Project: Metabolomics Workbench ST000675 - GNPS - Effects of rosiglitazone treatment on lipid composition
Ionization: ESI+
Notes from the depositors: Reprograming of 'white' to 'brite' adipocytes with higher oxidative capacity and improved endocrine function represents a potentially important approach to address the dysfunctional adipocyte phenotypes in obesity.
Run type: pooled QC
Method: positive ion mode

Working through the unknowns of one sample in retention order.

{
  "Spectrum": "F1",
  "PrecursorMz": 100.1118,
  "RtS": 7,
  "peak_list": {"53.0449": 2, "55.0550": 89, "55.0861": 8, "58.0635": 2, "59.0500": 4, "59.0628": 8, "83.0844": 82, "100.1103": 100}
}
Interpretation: Neutral losses: NH3 to 83.0844, C2H7N to 55.0550. Low-mass fragments fit 55.0550 C4H7+. No confident formula. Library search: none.

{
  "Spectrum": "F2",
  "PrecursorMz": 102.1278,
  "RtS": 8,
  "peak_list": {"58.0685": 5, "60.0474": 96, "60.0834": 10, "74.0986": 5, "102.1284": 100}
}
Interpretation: Ion formula probably C6H16N+.

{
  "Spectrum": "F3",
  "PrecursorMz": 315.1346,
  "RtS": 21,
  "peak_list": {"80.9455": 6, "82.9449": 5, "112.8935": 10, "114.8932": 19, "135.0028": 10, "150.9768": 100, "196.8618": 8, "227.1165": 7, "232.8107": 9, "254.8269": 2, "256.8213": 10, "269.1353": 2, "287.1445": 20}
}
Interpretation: Ion formula probably C17H19N2O4+. The call may need more than this one scan. Some main peaks are unassigned, so the spectrum may be mixed.

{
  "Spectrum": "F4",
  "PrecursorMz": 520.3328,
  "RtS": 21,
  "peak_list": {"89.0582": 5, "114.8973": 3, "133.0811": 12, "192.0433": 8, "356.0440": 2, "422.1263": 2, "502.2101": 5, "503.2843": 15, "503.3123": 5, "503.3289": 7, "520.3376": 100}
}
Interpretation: Ion formula probably C22H50NO12+.

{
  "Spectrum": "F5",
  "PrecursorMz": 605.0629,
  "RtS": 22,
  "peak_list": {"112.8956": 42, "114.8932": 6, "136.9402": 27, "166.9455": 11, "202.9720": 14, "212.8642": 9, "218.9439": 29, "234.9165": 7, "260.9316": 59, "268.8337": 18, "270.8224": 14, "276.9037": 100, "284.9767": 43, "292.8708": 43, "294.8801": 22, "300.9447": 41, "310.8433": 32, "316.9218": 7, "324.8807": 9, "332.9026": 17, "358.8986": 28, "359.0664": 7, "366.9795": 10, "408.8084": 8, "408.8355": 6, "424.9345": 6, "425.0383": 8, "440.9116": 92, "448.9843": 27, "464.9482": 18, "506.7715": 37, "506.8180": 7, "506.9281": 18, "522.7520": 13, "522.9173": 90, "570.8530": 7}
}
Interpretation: Reads as inorganic or metal-containing ion. Confidence 0.80.

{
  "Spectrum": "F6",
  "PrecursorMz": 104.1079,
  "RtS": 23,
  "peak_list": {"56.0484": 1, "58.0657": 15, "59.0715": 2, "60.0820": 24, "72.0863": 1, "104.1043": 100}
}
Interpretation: Neutral losses: C2H6O to 58.0657. Low-mass fragments fit 58.0657 C3H8N+. No confident formula. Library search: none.

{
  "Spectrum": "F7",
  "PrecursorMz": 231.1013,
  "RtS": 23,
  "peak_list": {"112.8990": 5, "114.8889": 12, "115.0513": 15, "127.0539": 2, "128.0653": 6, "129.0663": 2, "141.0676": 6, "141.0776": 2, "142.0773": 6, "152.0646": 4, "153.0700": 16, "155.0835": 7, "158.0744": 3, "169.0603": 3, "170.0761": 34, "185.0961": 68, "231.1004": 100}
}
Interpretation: Ion formula probably C14H15O3+. The call may need more than this one scan. Confidence 0.83.
Annotated peaks: 153.0700 C12H9+ loss of C2H6O3; 185.0961 C13H13O+ loss of CH2O2; 231.1004 C14H15O3+ (precursor)

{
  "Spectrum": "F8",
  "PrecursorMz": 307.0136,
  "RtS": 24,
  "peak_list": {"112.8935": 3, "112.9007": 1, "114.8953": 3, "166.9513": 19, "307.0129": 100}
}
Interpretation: Reads as inorganic or metal-containing ion. Confidence 0.80.

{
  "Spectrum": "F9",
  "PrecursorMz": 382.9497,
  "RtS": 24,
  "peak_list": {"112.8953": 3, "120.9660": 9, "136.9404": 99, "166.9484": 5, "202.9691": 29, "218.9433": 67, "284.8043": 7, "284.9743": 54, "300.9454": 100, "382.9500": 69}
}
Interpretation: Reads as inorganic or metal-containing ion. Confidence 0.80.

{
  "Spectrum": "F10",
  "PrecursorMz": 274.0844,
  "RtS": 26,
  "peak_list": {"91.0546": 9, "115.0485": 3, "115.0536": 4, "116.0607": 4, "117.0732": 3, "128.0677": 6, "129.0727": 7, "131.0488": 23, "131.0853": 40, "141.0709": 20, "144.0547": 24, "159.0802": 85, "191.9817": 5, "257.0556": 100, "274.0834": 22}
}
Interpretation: Ion formula probably C11H17NO5P+. Confidence 0.63.
Annotated peaks: 91.0546 C7H7+; 131.0488 C9H7O+; 131.0853 C10H11+; 141.0709 C11H9+; 274.0834 C11H17NO5P+ (precursor)

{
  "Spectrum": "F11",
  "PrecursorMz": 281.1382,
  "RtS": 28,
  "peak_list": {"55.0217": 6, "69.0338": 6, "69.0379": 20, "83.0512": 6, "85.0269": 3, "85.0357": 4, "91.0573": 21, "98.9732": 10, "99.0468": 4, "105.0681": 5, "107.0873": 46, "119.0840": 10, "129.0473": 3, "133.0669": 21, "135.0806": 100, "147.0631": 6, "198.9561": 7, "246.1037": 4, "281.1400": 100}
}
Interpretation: Ion formula probably C15H21O5+. A better scan would help confirm this.

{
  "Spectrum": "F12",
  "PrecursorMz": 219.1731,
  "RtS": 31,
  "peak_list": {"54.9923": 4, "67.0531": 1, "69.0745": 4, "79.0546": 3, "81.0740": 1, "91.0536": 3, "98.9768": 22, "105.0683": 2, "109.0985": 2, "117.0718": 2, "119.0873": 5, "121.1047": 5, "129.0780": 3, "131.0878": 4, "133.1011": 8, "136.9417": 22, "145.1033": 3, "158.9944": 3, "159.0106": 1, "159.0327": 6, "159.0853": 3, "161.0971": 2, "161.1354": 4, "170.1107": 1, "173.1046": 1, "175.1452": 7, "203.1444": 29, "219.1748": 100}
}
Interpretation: Ion formula C15H23O+; adduct and structure open.

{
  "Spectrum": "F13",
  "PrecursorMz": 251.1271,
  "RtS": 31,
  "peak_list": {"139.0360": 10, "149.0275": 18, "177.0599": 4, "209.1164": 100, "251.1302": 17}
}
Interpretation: Ion formula C14H19O4+; adduct and structure open. Confidence 0.95.
Chance of each structure: CCCCCc1oc(CCC(=O)O)c(C(=O)O)c1C as [M+H-H2O]+ 30%; Trichorin B, COc1ccc(C=C(C)C)c(OC(C)=O)c1OC as [M+H]+ 4%; something else 66%
Annotated peaks: 209.1164 C12H17O3+ loss of C2H2O; 251.1302 C14H19O4+ (precursor)

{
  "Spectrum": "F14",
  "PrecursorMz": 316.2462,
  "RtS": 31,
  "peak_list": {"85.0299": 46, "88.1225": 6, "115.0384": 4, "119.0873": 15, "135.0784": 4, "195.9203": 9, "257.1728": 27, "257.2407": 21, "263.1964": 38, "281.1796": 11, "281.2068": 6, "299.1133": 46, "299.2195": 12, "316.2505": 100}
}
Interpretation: Ion formula probably C17H34NO4+. The call may need more than this one scan.

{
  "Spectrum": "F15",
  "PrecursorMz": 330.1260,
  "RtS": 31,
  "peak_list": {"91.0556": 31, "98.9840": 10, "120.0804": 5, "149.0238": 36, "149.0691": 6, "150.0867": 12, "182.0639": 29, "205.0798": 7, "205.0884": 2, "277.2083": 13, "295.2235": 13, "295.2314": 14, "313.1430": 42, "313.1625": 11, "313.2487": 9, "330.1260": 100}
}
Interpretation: Ion formula probably C17H20N3O2S+.

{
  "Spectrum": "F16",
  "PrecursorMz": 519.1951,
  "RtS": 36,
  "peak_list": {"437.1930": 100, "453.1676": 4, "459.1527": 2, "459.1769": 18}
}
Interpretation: Ion formula probably C28H32NaO8+. A better scan would help confirm this. Confidence 0.65.
Annotated peaks: 437.1930 C24H30NaO6+ loss of C4H2O2; 459.1769 C26H28NaO6+ loss of C2H4O2
